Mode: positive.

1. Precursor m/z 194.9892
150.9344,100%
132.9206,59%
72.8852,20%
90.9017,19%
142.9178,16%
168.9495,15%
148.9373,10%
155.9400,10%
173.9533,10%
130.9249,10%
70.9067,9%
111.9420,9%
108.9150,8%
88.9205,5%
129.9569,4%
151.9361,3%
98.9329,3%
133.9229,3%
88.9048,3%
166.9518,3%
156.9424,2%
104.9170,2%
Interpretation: Reads as inorganic or metal-containing ion. tR 7 s.

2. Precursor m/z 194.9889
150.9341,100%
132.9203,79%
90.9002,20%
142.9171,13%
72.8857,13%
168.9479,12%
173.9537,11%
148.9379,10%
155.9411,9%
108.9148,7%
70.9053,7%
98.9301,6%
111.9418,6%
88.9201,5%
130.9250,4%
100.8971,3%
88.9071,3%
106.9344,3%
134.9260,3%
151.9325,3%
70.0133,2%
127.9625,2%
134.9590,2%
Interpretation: Reads as inorganic or metal-containing ion. tR 9 s.

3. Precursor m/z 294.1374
230.1148,100%
258.1129,40% <C15H16NO3+ (loss of 2 H2O)>
212.1023,32%
161.0352,26%
276.1249,24% <C15H18NO4+ (loss of H2O)>
138.0183,14% <C6H4NO3+>
128.0684,13%
231.1181,12%
143.0211,12%
86.0488,10%
132.0641,9%
86.9838,8%
87.9922,8%
144.0296,7% <C5H6NO4+>
210.0864,7%
111.9973,7%
127.0001,6%
98.0510,6%
144.0668,5% <C6H10NO3+>
96.9831,5%
164.0750,5%
170.0850,5%
168.0698,5%
259.1163,4%
126.0143,4%
248.1277,4%
156.0330,3%
140.0702,3%
213.1077,3%
83.9958,3%
194.0903,3%
220.0563,3%
84.9802,3%
169.0399,3%
277.1284,2%
145.0143,2%
Interpretation: Best ion formula, uncertain: C15H20NO5+. Another ion of the same compound would help confirm this. tR 22 s.

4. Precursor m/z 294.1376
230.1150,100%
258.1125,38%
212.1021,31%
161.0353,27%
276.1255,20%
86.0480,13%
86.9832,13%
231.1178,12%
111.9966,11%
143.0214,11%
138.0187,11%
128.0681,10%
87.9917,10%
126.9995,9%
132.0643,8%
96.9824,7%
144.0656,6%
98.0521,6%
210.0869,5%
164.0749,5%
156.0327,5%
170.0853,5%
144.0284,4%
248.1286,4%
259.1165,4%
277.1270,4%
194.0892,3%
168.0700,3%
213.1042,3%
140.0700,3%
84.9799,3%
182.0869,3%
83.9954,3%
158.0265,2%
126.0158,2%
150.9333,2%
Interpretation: Losses from the precursor: H2O to 276.1255. No formula scored well. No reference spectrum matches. tR 23 s.

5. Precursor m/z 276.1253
138.0182,100% <C6H4NO3+>
144.0291,47% <C5H6NO4+>
126.0156,25%
95.9991,19%
98.0152,12%
98.9306,8%
83.9965,7%
96.9810,5%
80.9839,5%
127.0031,5% <C5H3O4+>
108.9866,5%
139.0211,4%
176.9763,4%
116.9446,4%
186.0479,4%
108.0020,4%
230.1163,4%
134.9620,3%
168.0353,2%
145.0318,2%
68.9807,2%
152.9735,2%
Interpretation: Best ion formula, uncertain: C15H18NO4+. A better scan would help confirm this. tR 25 s.

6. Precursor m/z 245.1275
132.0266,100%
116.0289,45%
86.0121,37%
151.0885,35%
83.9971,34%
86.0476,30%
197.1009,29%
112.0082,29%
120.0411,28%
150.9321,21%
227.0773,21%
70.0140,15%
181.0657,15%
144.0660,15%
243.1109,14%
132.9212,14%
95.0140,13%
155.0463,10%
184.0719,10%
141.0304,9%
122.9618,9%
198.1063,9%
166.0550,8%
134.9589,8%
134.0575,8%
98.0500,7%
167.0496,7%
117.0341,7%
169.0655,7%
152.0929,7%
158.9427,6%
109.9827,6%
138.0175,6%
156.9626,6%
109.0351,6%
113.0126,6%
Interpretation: No formula scored well. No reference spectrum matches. tR 28 s.

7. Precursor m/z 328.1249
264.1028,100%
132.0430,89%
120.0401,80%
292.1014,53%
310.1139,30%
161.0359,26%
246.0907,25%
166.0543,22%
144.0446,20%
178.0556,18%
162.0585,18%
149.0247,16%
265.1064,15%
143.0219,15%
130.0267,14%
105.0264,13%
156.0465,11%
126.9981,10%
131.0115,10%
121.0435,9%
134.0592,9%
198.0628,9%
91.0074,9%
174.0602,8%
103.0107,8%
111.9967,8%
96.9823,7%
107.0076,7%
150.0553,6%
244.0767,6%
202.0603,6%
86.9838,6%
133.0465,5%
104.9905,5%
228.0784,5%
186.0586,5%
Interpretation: Losses from the precursor: H2O to 310.1139, 2 H2O to 292.1014. No formula scored well. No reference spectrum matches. tR 30 s.

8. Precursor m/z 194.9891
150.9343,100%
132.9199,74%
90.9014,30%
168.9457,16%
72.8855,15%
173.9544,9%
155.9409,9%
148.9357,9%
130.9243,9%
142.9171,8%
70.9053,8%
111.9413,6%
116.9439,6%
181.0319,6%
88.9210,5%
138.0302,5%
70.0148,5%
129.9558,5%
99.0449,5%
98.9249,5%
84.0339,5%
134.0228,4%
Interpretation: Reads as inorganic or metal-containing ion. tR 34 s.

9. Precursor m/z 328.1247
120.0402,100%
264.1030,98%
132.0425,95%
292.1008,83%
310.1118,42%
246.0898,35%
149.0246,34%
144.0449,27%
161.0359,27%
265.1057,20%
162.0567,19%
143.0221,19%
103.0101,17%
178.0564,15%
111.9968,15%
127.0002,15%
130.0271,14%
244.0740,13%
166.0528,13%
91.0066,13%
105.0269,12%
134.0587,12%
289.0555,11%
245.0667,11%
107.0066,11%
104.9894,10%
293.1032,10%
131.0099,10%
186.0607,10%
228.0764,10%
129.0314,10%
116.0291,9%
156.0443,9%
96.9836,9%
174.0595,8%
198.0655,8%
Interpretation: Losses from the precursor: H2O to 310.1118, 2 H2O to 292.1008. No formula scored well. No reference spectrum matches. tR 35 s.

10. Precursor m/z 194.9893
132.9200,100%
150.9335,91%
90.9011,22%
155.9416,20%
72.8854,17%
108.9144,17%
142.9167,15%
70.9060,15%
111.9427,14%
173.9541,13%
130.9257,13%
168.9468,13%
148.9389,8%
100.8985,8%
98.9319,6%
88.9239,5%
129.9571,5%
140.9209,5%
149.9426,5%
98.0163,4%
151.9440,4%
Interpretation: Reads as inorganic or metal-containing ion. tR 42 s.

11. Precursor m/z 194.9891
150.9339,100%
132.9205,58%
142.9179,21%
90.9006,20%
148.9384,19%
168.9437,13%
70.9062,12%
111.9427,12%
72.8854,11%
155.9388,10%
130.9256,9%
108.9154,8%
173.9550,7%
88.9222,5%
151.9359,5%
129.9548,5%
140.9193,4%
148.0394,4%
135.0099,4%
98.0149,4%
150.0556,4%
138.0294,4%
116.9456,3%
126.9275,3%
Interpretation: Reads as inorganic or metal-containing ion. tR 47 s.

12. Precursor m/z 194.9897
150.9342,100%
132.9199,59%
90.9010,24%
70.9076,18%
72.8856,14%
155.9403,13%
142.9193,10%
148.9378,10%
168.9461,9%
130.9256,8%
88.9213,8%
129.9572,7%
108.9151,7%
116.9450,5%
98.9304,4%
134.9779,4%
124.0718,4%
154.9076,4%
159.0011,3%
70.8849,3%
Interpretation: Reads as inorganic or metal-containing ion. tR 52 s.

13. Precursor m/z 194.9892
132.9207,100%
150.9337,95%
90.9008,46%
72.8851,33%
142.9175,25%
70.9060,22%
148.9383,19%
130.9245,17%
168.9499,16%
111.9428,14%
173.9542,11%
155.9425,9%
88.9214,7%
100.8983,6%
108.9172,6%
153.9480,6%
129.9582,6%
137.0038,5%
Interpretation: Reads as inorganic or metal-containing ion. tR 53 s.

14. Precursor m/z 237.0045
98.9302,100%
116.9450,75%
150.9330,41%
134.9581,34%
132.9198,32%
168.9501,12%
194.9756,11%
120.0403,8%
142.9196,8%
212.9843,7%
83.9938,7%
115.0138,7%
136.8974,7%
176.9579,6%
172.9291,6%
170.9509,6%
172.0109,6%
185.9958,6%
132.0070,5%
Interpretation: Reads as inorganic or metal-containing ion. tR 54 s.

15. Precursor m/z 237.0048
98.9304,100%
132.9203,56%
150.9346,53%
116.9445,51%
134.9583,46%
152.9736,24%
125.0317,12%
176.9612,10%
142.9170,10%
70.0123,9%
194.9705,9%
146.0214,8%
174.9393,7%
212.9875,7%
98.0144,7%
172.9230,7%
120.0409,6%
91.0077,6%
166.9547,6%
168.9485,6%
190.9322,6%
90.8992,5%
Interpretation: Reads as inorganic or metal-containing ion. tR 56 s.

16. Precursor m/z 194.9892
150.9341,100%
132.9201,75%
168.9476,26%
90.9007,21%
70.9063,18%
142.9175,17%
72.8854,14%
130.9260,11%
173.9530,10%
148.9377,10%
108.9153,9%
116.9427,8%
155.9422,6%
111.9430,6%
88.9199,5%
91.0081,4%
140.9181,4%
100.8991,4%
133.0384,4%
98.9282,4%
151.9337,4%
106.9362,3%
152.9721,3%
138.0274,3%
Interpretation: Reads as inorganic or metal-containing ion. tR 63 s.

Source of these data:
Species: Xenorhabdus hominickii
MS platform: impact HD
Preparation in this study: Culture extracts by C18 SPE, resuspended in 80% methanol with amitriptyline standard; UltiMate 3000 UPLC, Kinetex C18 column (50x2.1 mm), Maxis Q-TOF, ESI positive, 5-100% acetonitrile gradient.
Strain: DSM 17903
Medium: DSMZ medium 830
Setting: growth temperature 30 C
Extract: water
Project: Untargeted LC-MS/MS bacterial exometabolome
